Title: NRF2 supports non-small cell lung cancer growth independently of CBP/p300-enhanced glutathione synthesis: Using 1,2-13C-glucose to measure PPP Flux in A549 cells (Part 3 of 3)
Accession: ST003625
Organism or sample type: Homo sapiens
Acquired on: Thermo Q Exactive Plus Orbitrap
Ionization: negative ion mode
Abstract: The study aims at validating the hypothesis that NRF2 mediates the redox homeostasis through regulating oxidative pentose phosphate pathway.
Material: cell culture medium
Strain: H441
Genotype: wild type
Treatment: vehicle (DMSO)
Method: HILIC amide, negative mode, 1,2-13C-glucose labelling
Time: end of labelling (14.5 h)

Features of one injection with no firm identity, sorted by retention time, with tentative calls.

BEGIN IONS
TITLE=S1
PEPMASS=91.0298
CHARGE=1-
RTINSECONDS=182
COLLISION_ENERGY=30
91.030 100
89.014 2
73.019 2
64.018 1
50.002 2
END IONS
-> Ion formula probably C5H3N2-. This spectrum alone may not be enough to confirm it.

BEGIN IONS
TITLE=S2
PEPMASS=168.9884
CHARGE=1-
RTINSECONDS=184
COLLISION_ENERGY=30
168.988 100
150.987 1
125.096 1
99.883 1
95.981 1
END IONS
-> Reads as inorganic or metal-containing ion.

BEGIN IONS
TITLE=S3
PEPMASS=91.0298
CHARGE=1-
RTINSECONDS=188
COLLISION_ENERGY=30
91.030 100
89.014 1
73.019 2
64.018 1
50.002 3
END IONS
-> Composition C5H3N2-; not identified further. A better scan would help confirm this.

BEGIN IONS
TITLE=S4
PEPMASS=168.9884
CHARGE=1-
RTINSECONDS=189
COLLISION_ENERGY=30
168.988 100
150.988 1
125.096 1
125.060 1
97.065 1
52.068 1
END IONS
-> Reads as inorganic or metal-containing ion. A better scan would help confirm this.

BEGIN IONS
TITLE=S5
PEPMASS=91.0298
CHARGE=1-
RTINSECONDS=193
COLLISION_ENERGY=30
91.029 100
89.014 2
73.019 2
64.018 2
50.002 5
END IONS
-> Ion formula probably C5H3N2-.
Assigned peaks: 50.002 C3N- (C2H3N lost); 64.018 C4H2N- (HCN lost); 91.029 C5H3N2- (precursor)
Possible structures for C5H4N2 [M-H]- (probability): 0.26 Pyrrole-2-carbonitrile, N#Cc1ccc[nH]1; 0.06 pent-2-enedinitrile, N#CC=CCC#N; 0.05 1H-pyrrole-3-carbonitrile, N#Cc1cc[nH]c1; 0.63 none of these

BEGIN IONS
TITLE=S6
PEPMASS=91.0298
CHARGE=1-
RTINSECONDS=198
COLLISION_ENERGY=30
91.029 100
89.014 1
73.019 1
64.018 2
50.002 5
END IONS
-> Ion formula probably C5H3N2-.
Assigned peaks: 50.002 C3N- (C2H3N lost); 64.018 C4H2N- (HCN lost); 91.029 C5H3N2- (precursor)
Possible structures for C5H4N2 [M-H]- (probability): 0.32 Pyrrole-2-carbonitrile, N#Cc1ccc[nH]1; 0.05 pent-2-enedinitrile, N#CC=CCC#N; 0.04 1H-pyrrole-3-carbonitrile, N#Cc1cc[nH]c1; 0.59 none of these

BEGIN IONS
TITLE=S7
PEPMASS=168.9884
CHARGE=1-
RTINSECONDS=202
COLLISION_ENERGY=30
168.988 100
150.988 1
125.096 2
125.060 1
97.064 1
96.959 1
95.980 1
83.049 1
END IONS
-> Reads as inorganic or metal-containing ion. A better scan would help confirm this.

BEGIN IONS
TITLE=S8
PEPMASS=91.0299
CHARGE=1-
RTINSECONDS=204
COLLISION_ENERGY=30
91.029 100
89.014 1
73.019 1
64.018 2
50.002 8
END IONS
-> C5H3N2-; most likely C5H4N2 as [M-H]-. No structure assigned. A better scan would help confirm this.
Assigned peaks: 50.002 C3N- (C2H3N lost); 64.018 C4H2N- (HCN lost); 91.029 C5H3N2- (precursor)
Possible structures for C5H4N2 [M-H]- (probability): 0.17 Pyrrole-2-carbonitrile, N#Cc1ccc[nH]1; 0.04 1H-pyrrole-3-carbonitrile, N#Cc1cc[nH]c1; 0.04 pent-2-enedinitrile, N#CC=CCC#N; 0.75 none of these
